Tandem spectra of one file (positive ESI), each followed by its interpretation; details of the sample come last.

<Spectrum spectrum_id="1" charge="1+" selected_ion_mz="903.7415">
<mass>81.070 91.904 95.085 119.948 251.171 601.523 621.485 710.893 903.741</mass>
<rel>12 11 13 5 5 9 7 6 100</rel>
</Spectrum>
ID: Ion formula C57H100NaO6+; adduct and structure open. This ion alone may not settle the call. It comes off at 9.6 min.

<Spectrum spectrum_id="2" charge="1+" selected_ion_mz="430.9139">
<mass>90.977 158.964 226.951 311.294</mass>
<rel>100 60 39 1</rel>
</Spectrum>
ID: Probably not a sample metabolite as such: salt cluster ion, C6H6O12Na7+. (p = 0.84). It comes off at 9.7 min.

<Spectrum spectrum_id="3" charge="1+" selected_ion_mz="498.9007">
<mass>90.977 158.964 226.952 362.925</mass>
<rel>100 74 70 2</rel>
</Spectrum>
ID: Probably not a sample metabolite as such: salt cluster ion, C7H3O10F6Na6+. (p = 0.96). It comes off at 9.7 min.

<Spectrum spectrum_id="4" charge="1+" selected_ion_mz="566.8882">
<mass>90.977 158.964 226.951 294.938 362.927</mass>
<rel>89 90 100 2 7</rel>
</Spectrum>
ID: Reads as inorganic or metal-containing ion. (p = 0.80). It comes off at 9.7 min.

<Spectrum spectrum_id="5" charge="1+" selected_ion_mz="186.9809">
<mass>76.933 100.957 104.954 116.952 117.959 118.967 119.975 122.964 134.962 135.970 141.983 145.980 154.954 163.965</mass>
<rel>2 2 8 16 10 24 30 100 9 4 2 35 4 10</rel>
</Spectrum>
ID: Reads as inorganic or metal-containing ion. (p = 0.80). It comes off at 9.7 min.

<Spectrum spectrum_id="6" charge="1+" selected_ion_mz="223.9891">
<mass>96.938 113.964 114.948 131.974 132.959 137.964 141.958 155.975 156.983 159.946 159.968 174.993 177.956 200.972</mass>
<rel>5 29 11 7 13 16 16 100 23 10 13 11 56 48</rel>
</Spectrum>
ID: Reads as inorganic or metal-containing ion. (p = 0.80). It comes off at 9.7 min.

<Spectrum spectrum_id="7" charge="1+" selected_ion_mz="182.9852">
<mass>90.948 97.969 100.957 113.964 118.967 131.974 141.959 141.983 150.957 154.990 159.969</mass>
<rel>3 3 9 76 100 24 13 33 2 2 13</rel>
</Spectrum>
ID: Reads as inorganic or metal-containing ion. (p = 0.80). It comes off at 9.7 min.

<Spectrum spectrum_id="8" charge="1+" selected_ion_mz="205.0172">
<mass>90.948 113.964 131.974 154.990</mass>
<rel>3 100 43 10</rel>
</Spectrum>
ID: Reads as inorganic or metal-containing ion. (p = 0.80). It comes off at 9.8 min.

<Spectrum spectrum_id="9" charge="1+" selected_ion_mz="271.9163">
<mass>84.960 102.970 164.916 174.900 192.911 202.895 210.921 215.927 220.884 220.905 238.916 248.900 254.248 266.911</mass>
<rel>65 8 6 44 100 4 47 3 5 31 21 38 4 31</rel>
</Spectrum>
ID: Reads as inorganic or metal-containing ion. (p = 0.80). It comes off at 9.8 min.

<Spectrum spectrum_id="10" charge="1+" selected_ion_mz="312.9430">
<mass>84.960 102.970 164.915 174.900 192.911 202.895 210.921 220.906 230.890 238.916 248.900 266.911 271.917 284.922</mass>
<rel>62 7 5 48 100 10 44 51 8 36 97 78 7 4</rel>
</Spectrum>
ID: Reads as inorganic or metal-containing ion. (p = 0.80). It comes off at 9.8 min.

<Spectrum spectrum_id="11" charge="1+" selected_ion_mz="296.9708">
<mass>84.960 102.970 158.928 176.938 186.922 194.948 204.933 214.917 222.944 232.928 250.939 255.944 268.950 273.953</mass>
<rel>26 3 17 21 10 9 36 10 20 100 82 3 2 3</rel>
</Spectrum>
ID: Reads as inorganic or metal-containing ion. (p = 0.80). It comes off at 9.8 min.

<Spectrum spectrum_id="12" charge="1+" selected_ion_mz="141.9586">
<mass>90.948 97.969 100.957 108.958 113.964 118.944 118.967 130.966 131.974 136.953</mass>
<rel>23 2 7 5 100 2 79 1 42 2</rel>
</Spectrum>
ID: Reads as inorganic or metal-containing ion. (p = 0.80). It comes off at 9.8 min.

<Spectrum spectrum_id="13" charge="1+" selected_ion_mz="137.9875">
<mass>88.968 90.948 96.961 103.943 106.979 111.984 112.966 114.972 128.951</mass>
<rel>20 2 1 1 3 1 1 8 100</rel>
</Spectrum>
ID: Reads as inorganic or metal-containing ion. (p = 0.80). It comes off at 9.8 min.

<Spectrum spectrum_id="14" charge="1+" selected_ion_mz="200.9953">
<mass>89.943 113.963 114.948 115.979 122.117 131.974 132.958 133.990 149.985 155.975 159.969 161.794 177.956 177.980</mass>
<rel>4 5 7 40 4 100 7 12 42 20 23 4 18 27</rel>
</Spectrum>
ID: Reads as inorganic or metal-containing ion. (p = 0.80). It comes off at 9.8 min.

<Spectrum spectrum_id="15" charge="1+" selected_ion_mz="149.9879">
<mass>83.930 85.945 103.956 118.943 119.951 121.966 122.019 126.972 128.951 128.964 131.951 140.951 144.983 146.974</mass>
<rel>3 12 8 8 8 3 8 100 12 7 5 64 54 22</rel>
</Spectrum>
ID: Reads as inorganic or metal-containing ion. (p = 0.80). It comes off at 9.8 min.

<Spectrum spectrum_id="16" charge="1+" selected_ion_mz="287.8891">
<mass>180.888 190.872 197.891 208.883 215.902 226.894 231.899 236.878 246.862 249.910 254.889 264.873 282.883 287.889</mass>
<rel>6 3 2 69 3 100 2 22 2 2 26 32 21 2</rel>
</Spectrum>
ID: Reads as inorganic or metal-containing ion. (p = 0.80). It comes off at 9.8 min.

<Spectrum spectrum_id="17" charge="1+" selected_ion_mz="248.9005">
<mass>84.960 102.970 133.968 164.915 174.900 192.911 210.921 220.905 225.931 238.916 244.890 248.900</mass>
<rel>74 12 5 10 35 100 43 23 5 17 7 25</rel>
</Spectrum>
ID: Reads as inorganic or metal-containing ion. (p = 0.80). It comes off at 9.8 min.

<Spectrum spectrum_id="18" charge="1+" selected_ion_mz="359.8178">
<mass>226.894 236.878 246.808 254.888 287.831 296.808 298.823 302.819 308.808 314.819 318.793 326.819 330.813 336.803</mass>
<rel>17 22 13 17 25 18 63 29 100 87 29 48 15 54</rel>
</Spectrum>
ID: Reads as inorganic or metal-containing ion. (p = 0.80). It comes off at 9.8 min.

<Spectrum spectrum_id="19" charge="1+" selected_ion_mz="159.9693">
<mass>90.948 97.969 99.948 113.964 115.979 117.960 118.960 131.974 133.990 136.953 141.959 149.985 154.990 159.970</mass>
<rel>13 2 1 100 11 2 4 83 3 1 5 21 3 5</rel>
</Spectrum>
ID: Reads as inorganic or metal-containing ion. (p = 0.80). It comes off at 9.8 min.

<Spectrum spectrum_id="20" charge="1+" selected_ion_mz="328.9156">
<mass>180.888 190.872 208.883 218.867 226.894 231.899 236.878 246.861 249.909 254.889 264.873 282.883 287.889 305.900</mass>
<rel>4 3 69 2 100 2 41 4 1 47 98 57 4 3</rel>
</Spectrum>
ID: Reads as inorganic or metal-containing ion. (p = 0.80). It comes off at 9.9 min.

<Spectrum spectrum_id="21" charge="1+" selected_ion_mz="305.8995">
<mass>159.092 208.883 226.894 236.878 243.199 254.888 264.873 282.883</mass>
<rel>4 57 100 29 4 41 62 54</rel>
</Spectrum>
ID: Reads as inorganic or metal-containing ion. (p = 0.80). It comes off at 9.9 min.

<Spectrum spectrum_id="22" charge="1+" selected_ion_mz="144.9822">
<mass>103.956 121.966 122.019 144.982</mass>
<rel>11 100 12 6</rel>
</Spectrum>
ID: Reads as inorganic or metal-containing ion. (p = 0.80). It comes off at 9.9 min.

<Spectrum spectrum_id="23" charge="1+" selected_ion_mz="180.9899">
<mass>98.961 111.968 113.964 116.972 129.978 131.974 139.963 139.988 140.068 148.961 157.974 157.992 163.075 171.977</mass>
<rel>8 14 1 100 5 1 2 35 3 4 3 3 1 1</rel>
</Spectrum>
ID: Reads as inorganic or metal-containing ion. (p = 0.80). It comes off at 9.9 min.

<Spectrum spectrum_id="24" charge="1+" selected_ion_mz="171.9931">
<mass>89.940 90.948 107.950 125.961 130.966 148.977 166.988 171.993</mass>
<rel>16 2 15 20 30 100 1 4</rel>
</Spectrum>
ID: Reads as inorganic or metal-containing ion. (p = 0.80). It comes off at 9.9 min.

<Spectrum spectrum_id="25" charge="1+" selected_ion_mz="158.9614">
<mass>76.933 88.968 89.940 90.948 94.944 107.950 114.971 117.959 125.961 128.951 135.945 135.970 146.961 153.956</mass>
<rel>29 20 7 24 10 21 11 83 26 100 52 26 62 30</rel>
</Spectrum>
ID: Reads as inorganic or metal-containing ion. (p = 0.80). It comes off at 9.9 min.

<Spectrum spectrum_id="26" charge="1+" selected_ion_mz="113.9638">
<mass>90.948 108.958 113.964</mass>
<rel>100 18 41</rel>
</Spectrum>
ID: Reads as inorganic or metal-containing ion. This scan alone may not settle the call. (p = 0.59). It comes off at 9.9 min.

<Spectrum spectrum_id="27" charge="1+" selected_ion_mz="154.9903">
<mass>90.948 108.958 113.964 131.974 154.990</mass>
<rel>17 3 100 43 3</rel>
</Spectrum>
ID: Reads as inorganic or metal-containing ion. (p = 0.80). It comes off at 9.9 min.

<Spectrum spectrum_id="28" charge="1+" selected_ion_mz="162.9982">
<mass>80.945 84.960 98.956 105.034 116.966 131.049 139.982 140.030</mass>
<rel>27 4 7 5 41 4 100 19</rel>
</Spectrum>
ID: Reads as inorganic or metal-containing ion. (p = 0.80). It comes off at 10.0 min.

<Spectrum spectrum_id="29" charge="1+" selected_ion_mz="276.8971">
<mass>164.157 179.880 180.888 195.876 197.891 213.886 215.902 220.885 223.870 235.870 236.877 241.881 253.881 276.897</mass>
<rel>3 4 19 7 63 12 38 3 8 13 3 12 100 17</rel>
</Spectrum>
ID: Reads as inorganic or metal-containing ion. (p = 0.80). It comes off at 10.0 min.

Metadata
Species named by the depositors: Homo sapiens
MS platform: Q Exactive
Run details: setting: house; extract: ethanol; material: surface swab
Project: Homechem LCMS data
MassIVE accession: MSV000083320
